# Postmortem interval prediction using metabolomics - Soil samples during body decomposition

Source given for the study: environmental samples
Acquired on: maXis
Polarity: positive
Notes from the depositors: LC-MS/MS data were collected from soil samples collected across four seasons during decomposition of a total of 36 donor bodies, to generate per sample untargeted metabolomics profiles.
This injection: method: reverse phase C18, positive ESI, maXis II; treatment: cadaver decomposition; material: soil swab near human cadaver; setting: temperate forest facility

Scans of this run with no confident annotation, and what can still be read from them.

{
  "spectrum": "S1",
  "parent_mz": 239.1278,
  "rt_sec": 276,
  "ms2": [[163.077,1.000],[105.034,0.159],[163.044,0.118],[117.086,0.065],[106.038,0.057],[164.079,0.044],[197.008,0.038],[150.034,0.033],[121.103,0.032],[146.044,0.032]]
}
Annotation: C13H19O4+; most likely C13H18O4 as [M+H]+. No structure assigned. This scan alone may not settle the call.
Possible structures for C13H18O4 [M+H]+ (probability): 1-(2-hydroxypropoxy)propan-2-yl benzoate, CC(O)COCC(C)OC(=O)c1ccccc1 (0.17) | 1-(1-hydroxypropan-2-yloxy)propan-2-yl benzoate, CC(CO)OCC(C)OC(=O)c1ccccc1 (0.08) | 2-(2-hydroxypropoxy)propyl benzoate, CC(O)COC(C)COC(=O)c1ccccc1 (0.08) | 3-(3-hydroxypropoxy)propyl benzoate, O=C(OCCCOCCCO)c1ccccc1 (0.05) | 2-(1-hydroxypropan-2-yloxy)propyl benzoate, CC(CO)OC(C)COC(=O)c1ccccc1 (0.04) | not listed (0.58)
Fragment ions: 105.034 C7H5O+ | 163.077 C10H11O2+

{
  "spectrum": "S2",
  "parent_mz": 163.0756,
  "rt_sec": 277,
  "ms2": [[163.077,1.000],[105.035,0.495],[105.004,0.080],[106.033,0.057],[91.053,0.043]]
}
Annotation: C10H11O2+; most likely C10H10O2 as [M+H]+. No structure assigned.
Possible structures for C10H10O2 [M+H]+ (probability): Benzoylacetone, CC(=O)CC(=O)c1ccccc1 (0.18) | Allyl benzoate, C=CCOC(=O)c1ccccc1 (0.14) | 6-(furan-2-yl)hex-5-yn-2-one, CC(=O)CCC#Cc1ccco1 (0.13) | 3-methyl-2,4-benzodioxepine, CC1OC=c2ccccc2=CO1 (0.12) | 1-(7-methoxycyclohepta-1,3,4,6-tetraen-1-yl)ethanone, COC1=CC=C=CC=C1C(C)=O (0.06) | not listed (0.37)
Fragment ions: 91.053 C7H7+ | 105.035 C7H5O+ | 163.077 precursor

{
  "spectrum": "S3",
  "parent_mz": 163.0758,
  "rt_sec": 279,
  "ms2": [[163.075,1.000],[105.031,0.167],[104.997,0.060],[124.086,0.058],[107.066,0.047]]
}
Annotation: Composition C10H11O2+; not identified further. This scan alone may not settle the call.

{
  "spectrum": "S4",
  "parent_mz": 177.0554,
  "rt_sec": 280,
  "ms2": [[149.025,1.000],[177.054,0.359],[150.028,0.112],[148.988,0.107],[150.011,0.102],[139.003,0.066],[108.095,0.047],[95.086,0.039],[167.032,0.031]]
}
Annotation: [M+H-H2O]+ of C10H10O4, probably Monoethyl phthalate, CCOC(=O)c1ccccc1C(=O)O. This scan alone may not settle the call.
Possible structures for C10H10O4 [M+H-H2O]+ (probability): Monoethyl phthalate, CCOC(=O)c1ccccc1C(=O)O (0.87) | not listed (0.13)
Fragment ions: 149.025 C8H5O3+ | 177.054 precursor

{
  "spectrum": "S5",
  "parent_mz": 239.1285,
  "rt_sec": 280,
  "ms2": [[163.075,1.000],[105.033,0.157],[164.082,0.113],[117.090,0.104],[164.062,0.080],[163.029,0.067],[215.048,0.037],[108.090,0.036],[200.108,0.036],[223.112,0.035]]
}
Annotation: C13H19O4+; most likely C13H18O4 as [M+H]+. No structure assigned. This scan alone may not settle the call.
Fragment ions: 105.033 C7H5O+ | 117.090 C6H13O2+ | 163.075 C10H11O2+

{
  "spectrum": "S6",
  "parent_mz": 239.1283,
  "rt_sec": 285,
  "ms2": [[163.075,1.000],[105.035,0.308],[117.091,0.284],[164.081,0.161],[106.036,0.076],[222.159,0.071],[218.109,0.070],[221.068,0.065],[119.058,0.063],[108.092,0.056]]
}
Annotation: C13H19O4+; most likely C13H18O4 as [M+H]+. No structure assigned. Class: Benzene and substituted derivatives. This scan alone may not settle the call.
Possible structures for C13H18O4 [M+H]+ (probability): 1-(2-hydroxypropoxy)propan-2-yl benzoate, CC(O)COCC(C)OC(=O)c1ccccc1 (0.29) | 1-(1-hydroxypropan-2-yloxy)propan-2-yl benzoate, CC(CO)OCC(C)OC(=O)c1ccccc1 (0.06) | not listed (0.65)
Fragment ions: 105.035 C7H5O+ | 117.091 C6H13O2+ | 163.075 C10H11O2+

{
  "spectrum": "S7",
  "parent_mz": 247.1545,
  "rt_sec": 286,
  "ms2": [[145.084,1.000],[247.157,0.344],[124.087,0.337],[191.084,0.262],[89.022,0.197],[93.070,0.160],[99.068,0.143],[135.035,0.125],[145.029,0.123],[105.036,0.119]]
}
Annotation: C12H23O5+; most likely C12H22O5 as [M+H]+. No structure assigned. This scan alone may not settle the call.
Possible structures for C12H22O5 [M+H]+ (probability): dibutyl (s)-malate, CCCCOC(=O)CC(O)C(=O)OCCCC (0.15) | butyl 2-(2-butoxy-2-oxoethoxy)acetate, CCCCOC(=O)COCC(=O)OCCCC (0.05) | not listed (0.80)
Fragment ions: 89.022 C3H5O3+ | 93.070 C7H9+ | 145.084 C7H13O3+ | 247.157 precursor

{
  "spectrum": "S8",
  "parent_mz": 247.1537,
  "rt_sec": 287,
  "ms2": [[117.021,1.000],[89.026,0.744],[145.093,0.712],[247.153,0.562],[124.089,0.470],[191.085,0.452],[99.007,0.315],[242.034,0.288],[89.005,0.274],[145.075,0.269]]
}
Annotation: Ion formula probably C12H23O5+. This scan alone may not settle the call. Some main peaks are unassigned, so the spectrum may be mixed.
